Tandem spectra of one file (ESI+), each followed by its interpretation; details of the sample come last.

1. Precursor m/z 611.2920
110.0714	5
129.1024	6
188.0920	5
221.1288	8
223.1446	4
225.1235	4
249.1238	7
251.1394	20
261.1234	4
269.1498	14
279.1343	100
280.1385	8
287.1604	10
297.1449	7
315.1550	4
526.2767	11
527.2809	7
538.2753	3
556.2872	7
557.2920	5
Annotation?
Fragments with one fitting formula: 110.0714 C5H8N3+. RT 117 s.

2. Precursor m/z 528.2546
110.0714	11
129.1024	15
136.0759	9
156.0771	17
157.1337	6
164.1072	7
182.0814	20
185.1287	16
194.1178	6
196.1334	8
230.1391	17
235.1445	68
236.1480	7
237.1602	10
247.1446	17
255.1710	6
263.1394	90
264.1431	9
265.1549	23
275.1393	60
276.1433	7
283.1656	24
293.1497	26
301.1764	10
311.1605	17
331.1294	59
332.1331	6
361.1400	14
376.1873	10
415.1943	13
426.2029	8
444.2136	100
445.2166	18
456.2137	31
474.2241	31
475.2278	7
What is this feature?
Neutral losses: 3 H2O to 474.2241. Fragments with one fitting formula: 164.1072 C10H14NO+, 157.1337 C8H17N2O+, 156.0771 C6H10N3O2+, 136.0759 C8H10NO+, 110.0714 C5H8N3+. RT 119 s.

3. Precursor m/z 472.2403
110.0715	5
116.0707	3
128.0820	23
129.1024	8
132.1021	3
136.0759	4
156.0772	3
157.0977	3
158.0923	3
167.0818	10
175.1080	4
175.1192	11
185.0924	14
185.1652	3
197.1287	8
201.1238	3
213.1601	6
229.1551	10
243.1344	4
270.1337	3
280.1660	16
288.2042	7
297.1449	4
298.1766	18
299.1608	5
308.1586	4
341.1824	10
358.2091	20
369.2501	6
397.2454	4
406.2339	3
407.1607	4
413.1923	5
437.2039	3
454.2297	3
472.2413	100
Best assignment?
Likely formula C20H33N5O8 ([M+H]+, ion C20H34N5O8+). (p = 0.80). RT 119 s.
Peak formulas, by exact mass: m/z 472.2413 C20H34N5O8+ precursor; m/z 454.2297 C20H32N5O7+ (loss of H2O); m/z 437.2039 C20H29N4O7+ (loss of H2O + NH3); m/z 413.1923 C19H29N2O8+ (loss of CH5N3); m/z 397.2454 C19H33N4O5+ (loss of CHNO3); m/z 369.2501 C18H33N4O4+; m/z 358.2091 C15H28N5O5+; m/z 341.1824 C15H25N4O5+; m/z 299.1608 C14H23N2O5+; m/z 298.1766 C14H24N3O4+; m/z 297.1449 C14H21N2O5+; m/z 288.2042 C12H26N5O3+; m/z 280.1660 C14H22N3O3+; m/z 270.1337 C13H20NO5+; m/z 243.1344 C11H19N2O4+; m/z 229.1551 C11H21N2O3+; m/z 213.1601 C11H21N2O2+; m/z 201.1238 C9H17N2O3+; m/z 197.1287 C10H17N2O2+; m/z 185.1652 C10H21N2O+; m/z 185.0924 C8H13N2O3+; m/z 175.1192 C6H15N4O2+; m/z 175.1080 C7H15N2O3+; m/z 167.0818 C8H11N2O2+; m/z 158.0923 C6H12N3O2+; m/z 157.0977 C7H13N2O2+; m/z 156.0772 C6H10N3O2+; m/z 136.0759 C8H10NO+; m/z 132.1021 C6H14NO2+; m/z 128.0820 C5H10N3O+; m/z 116.0707 C5H10NO2+; m/z 110.0715 C5H8N3+

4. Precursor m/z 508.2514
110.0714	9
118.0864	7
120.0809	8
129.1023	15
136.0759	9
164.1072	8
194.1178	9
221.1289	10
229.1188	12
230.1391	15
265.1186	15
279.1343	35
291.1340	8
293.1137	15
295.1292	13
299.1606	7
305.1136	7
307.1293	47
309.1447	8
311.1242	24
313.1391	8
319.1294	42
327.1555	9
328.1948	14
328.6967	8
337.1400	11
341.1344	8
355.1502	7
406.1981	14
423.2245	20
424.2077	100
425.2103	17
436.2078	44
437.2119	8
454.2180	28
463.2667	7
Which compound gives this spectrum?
Best ion formula, uncertain: C22H34N7O7+. This spectrum alone may not be enough to confirm it. (p = 0.50). RT 119 s.
Peak formulas, by exact mass: m/z 454.2180 C19H30N6O7+•; m/z 424.2077 C20H30N3O7+ (loss of C2H4N4); m/z 423.2245 C20H31N4O6+ (loss of C2H3N3O); m/z 355.1502 C16H23N2O7+; m/z 341.1344 C15H21N2O7+; m/z 337.1400 C16H21N2O6+; m/z 328.1948 C9H26N7O6+; m/z 319.1294 C16H19N2O5+; m/z 313.1391 C14H21N2O6+; m/z 311.1242 C14H19N2O6+; m/z 309.1447 C15H21N2O5+; m/z 307.1293 C15H19N2O5+; m/z 305.1136 C15H17N2O5+; m/z 295.1292 C14H19N2O5+; m/z 293.1137 C14H17N2O5+; m/z 291.1340 C15H19N2O4+; m/z 279.1343 C14H19N2O4+; m/z 265.1186 C13H17N2O4+; m/z 230.1391 C11H20NO4+; m/z 229.1188 C10H17N2O4+; m/z 221.1289 C12H17N2O2+; m/z 194.1178 C11H16NO2+; m/z 164.1072 C10H14NO+; m/z 136.0759 C8H10NO+; m/z 118.0864 C5H12NO2+; m/z 110.0714 C5H8N3+

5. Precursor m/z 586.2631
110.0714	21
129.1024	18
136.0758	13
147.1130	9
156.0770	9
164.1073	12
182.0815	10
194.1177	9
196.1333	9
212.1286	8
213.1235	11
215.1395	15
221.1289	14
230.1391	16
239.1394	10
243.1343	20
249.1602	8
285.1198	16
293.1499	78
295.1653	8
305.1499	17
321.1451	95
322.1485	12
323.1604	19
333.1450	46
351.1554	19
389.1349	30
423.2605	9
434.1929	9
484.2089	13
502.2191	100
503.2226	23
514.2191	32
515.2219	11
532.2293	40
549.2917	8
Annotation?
Fragments with one fitting formula: 164.1073 C10H14NO+, 156.0770 C6H10N3O2+, 147.1130 C6H15N2O2+, 136.0758 C8H10NO+, 110.0714 C5H8N3+. Commonly read as 110.0714 (histidine immonium), though other structures fit. RT 116 s.

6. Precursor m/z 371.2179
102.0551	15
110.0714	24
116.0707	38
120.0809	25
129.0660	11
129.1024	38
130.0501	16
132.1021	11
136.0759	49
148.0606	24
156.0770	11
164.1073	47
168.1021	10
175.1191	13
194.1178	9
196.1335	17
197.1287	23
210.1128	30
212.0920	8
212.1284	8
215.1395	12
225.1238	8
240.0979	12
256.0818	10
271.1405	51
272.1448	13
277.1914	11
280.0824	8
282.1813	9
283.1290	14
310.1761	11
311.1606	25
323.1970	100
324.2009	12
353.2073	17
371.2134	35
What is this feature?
Best ion formula, uncertain: C18H31N2O6+. (p = 0.72). RT 120 s.
Peak formulas, by exact mass: m/z 353.2073 C18H29N2O5+ (loss of H2O); m/z 323.1970 C17H27N2O4+ (loss of CH4O2); m/z 311.1606 C15H23N2O5+ (loss of C3H8O); m/z 283.1290 C13H19N2O5+ (loss of C5H12O); m/z 277.1914 C16H25N2O2+ (loss of C2H6O4); m/z 256.0818 C11H14NO6+; m/z 225.1238 C11H17N2O3+; m/z 215.1395 C10H19N2O3+; m/z 212.1284 C11H18NO3+; m/z 212.0920 C10H14NO4+; m/z 210.1128 C11H16NO3+; m/z 197.1287 C10H17N2O2+; m/z 196.1335 C11H18NO2+; m/z 194.1178 C11H16NO2+; m/z 168.1021 C9H14NO2+; m/z 164.1073 C10H14NO+; m/z 148.0606 C5H10NO4+; m/z 136.0759 C8H10NO+; m/z 132.1021 C6H14NO2+; m/z 130.0501 C5H8NO3+; m/z 129.0660 C5H9N2O2+; m/z 116.0707 C5H10NO2+; m/z 102.0551 C4H8NO2+

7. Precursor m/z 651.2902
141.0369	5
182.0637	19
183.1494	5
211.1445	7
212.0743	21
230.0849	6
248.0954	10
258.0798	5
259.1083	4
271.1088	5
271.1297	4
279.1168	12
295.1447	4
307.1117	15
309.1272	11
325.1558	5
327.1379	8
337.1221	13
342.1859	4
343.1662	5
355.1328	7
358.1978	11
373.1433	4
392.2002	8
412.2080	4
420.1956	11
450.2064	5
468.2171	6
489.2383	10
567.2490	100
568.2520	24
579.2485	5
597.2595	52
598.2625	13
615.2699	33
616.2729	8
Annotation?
Likely formula C27H46N4O12S ([M+H]+, ion C27H47N4O12S+). (p = 0.73). RT 118 s.
Peak formulas, by exact mass: m/z 615.2699 C27H43N4O10S+ (loss of 2 H2O); m/z 597.2595 C27H41N4O9S+ (loss of 3 H2O); m/z 489.2383 C21H37N4O7S+; m/z 468.2171 C22H34N3O6S+; m/z 392.2002 C20H30N3O3S+; m/z 373.1433 C16H25N2O6S+; m/z 358.1978 C16H28N3O6+; m/z 271.1297 C12H19N2O5+; m/z 258.0798 C11H16NO4S+; m/z 248.0954 C10H18NO4S+; m/z 230.0849 C10H16NO3S+; m/z 212.0743 C10H14NO2S+; m/z 211.1445 C11H19N2O2+; m/z 183.1494 C10H19N2O+; m/z 182.0637 C9H12NOS+; m/z 141.0369 C7H9OS+

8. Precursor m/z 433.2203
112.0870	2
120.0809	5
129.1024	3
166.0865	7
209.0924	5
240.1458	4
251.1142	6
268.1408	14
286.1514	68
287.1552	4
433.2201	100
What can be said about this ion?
Likely formula C20H28N6O5 ([M+H]+, ion C20H29N6O5+). Class: Polypeptides. (p = 0.87). RT 118 s.
Peak formulas, by exact mass: m/z 433.2201 C20H29N6O5+ precursor; m/z 286.1514 C11H20N5O4+; m/z 268.1408 C11H18N5O3+; m/z 251.1142 C11H15N4O3+; m/z 240.1458 C10H18N5O2+; m/z 209.0924 C10H13N2O3+; m/z 166.0865 C9H12NO2+

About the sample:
Mass spectrometer: Q Exactive
Extract: methanol-water (1:1)
Run type: medium control
Method: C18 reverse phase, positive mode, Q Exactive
Study: Populus trees 153 microbial isolates
